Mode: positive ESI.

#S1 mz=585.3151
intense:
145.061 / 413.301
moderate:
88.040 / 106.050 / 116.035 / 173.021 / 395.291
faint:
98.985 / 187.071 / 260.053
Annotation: Likely formula C25H49N2O11P ([M+H]+, ion C25H50N2O11P+). RT = 8.7 min.
Fragment ions: 88.040 C3H6NO2+ | 98.985 H4O4P+ | 106.050 C3H8NO3+ | 116.035 C4H6NO3+ | 145.061 C5H9N2O3+ | 173.021 C3H10O6P+ | 187.071 C7H11N2O4+ | 260.053 C6H15NO8P+ | 395.291 C22H39N2O4+ | 413.301 C22H41N2O5+
Structure candidates for C25H49N2O11P [M+H]+, most likely first: CC(C)CCCCCCCCCCCC(O)CC(=O)NCC(=O)NC(COP(=O)(O)OCC(O)CO)C(=O)O (in silico): 15% | none of these: 85%

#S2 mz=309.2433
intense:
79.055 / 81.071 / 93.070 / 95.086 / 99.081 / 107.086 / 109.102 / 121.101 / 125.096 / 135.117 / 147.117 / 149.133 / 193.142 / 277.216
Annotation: Tentatively the lipid FA 18:3;O methyl ester (C19H32O3, [M+H]+). RT = 9.1 min.
Fragment ions: 79.055 C6H7+ | 81.071 C6H9+ | 93.070 C7H9+ | 95.086 C7H11+ | 99.081 C6H11O+ | 107.086 C8H11+ | 109.102 C8H13+ | 121.101 C9H13+ | 125.096 C8H13O+ | 135.117 C10H15+ | 147.117 C11H15+ | 149.133 C11H17+ | 277.216 C18H29O2+ loss of CH4O

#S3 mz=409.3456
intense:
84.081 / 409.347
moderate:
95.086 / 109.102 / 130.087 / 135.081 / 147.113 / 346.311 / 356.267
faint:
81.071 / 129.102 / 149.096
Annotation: Small ions: 147.113 C6H15N2O2+, 135.081 C9H11O+, 130.087 C6H12NO2+, 109.102 C8H13+, 95.086 C7H11+, 84.081 C5H10N+. Commonly read as 84.081 (lysine or pipecolate immonium), though other structures fit. Formula: undetermined. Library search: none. RT = 8.9 min

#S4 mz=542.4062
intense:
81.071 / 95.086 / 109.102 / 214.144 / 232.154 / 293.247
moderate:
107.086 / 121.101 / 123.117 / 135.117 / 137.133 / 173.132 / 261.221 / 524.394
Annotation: Best ion formula, uncertain: C30H56NO7+. This spectrum alone may not be enough to confirm it. RT = 9.1 min.
Fragment ions: 81.071 C6H9+ | 95.086 C7H11+ | 107.086 C8H11+ | 109.102 C8H13+ | 121.101 C9H13+ | 123.117 C9H15+ | 135.117 C10H15+ | 137.133 C10H17+ | 173.132 C13H17+ | 214.144 C11H20NO3+ | 232.154 C11H22NO4+ | 261.221 C18H29O+ | 293.247 C19H33O2+ | 524.394 C30H54NO6+ loss of H2O

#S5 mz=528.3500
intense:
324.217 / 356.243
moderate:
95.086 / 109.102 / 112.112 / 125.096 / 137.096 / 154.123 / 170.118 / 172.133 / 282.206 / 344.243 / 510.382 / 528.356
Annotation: Small ions: 137.096 C9H13O+, 125.096 C8H13O+, 112.112 C7H14N+, 109.102 C8H13+, 95.086 C7H11+. Formula: undetermined. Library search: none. RT = 9.1 min

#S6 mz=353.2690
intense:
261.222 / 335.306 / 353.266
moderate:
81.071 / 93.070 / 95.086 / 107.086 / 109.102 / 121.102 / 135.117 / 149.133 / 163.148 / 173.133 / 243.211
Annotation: Small ions: 163.148 C12H19+, 149.133 C11H17+, 135.117 C10H15+, 121.102 C9H13+, 109.102 C8H13+, 107.086 C8H11+, 95.086 C7H11+, 93.070 C7H9+, 81.071 C6H9+. Formula: undetermined. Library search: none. RT = 8.9 min

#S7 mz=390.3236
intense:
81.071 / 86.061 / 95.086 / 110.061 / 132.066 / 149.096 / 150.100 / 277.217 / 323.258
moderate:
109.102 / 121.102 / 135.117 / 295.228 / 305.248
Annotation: Best ion formula, uncertain: C21H44NO5+. A better scan would help confirm this. RT = 8.8 min.
Fragment ions: 81.071 C6H9+ | 86.061 C4H8NO+ | 95.086 C7H11+ | 109.102 C8H13+ | 110.061 C6H8NO+ | 121.102 C9H13+ | 132.066 C5H10NO3+ | 135.117 C10H15+ | 149.096 C10H13O+ | 277.217 C18H29O2+ | 295.228 C18H31O3+ loss of C3H13NO2 | 305.248 C20H33O2+ loss of CH11NO3 | 323.258 C20H35O3+ loss of CH9NO2

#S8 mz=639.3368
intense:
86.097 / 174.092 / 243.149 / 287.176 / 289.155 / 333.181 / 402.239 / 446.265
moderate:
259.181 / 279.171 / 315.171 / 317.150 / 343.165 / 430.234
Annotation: Small ions: 86.097 C5H12N+. Commonly read as 86.097 (leucine or isoleucine immonium), though other structures fit. Formula: undetermined. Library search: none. RT = 8.8 min

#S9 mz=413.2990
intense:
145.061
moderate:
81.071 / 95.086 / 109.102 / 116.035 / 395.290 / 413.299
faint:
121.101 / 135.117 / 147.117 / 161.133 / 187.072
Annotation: Precursor loses H2O to 395.290. Small ions: 145.061 C5H9N2O3+, 116.035 C4H6NO3+, 109.102 C8H13+, 95.086 C7H11+, 81.071 C6H9+. Formula: undetermined. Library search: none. RT = 9.3 min

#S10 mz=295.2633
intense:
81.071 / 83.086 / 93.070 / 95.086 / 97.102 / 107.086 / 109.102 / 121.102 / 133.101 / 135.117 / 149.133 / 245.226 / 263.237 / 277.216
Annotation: The ion is C19H35O2+. Likely class: Fatty Acyls. RT = 9.0 min.
Fragment ions: 81.071 C6H9+ | 83.086 C6H11+ | 93.070 C7H9+ | 95.086 C7H11+ | 97.102 C7H13+ | 107.086 C8H11+ | 109.102 C8H13+ | 121.102 C9H13+ | 133.101 C10H13+ | 135.117 C10H15+ | 149.133 C11H17+ | 245.226 C18H29+ loss of CH6O2 | 263.237 C18H31O+ loss of CH4O

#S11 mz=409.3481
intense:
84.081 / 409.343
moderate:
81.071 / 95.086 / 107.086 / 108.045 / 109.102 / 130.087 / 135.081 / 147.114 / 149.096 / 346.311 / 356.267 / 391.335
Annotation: Small ions: 149.096 C10H13O+, 135.081 C9H11O+, 130.087 C6H12NO2+, 109.102 C8H13+, 108.045 C6H6NO+, 107.086 C8H11+, 95.086 C7H11+, 84.081 C5H10N+, 81.071 C6H9+. Commonly read as 84.081 (lysine or pipecolate immonium), though other structures fit. Formula: undetermined. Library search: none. RT = 8.9 min

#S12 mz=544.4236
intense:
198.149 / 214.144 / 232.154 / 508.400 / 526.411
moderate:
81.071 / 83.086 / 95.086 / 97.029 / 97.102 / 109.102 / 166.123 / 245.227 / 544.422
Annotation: Small ions: 109.102 C8H13+, 97.102 C7H13+, 97.029 C5H5O2+, 95.086 C7H11+, 83.086 C6H11+, 81.071 C6H9+. Formula: undetermined. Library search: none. RT = 9.2 min

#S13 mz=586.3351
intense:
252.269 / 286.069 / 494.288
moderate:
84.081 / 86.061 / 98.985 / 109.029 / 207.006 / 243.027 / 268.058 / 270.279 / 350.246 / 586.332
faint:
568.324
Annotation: Ranked ion formulas (unconfirmed): C26H53NO11P+, score 0.76; C31H49NNaO8+, score 0.23. If right, neutral C26H52NO11P, [M+H]+. If C26H53NO11P+: fragments: 568.324 C26H51NO10P+, 494.288 C23H45NO8P+, 350.246 C17H37NO4P+, 286.069 C8H17NO8P+, 270.279 C17H36NO+, 268.058 C8H15NO7P+, 252.269 C17H34N+, 243.027 C6H12O8P+, 207.006 C6H8O6P+, 109.029 C6H5O2+, 98.985 H4O4P+, 86.061 C4H8NO+, 84.081 C5H10N+. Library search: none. RT = 8.9 min

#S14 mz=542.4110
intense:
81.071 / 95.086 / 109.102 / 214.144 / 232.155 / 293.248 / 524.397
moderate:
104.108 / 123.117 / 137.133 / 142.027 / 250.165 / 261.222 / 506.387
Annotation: Small ions: 137.133 C10H17+, 123.117 C9H15+, 109.102 C8H13+, 104.108 C5H14NO+, 95.086 C7H11+, 81.071 C6H9+. Commonly read as 104.108 (choline), though other structures fit. Formula: undetermined. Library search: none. RT = 9.0 min

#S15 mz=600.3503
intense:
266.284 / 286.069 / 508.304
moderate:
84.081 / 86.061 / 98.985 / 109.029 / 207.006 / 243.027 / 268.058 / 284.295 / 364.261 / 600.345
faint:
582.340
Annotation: Ranked ion formulas (unconfirmed): C27H55NO11P+, score 0.77; C32H51NNaO8+, score 0.21. If right, neutral C27H54NO11P, [M+H]+. If C27H55NO11P+: main product ions: 582.340 C27H53NO10P+, 508.304 C24H47NO8P+, 364.261 C18H39NO4P+, 286.069 C8H17NO8P+, 284.295 C18H38NO+, 268.058 C8H15NO7P+, 266.284 C18H36N+, 243.027 C6H12O8P+, 207.006 C6H8O6P+, 109.029 C6H5O2+, 98.985 H4O4P+, 86.061 C4H8NO+, 84.081 C5H10N+. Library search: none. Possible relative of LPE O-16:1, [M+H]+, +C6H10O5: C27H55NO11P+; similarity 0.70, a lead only. RT = 9.2 min

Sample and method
Organism: Mus musculus
Mass spectrometer: Q Exactive
Study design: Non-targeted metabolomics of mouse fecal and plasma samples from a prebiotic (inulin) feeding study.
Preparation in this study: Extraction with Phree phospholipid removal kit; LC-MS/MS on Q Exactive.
Treatment: inulin prebiotic
Material: feces
Extract: Phree phospholipid removal kit
Title: Plasma and Fecal Samples
Keywords: metabolomics, plasma
Repository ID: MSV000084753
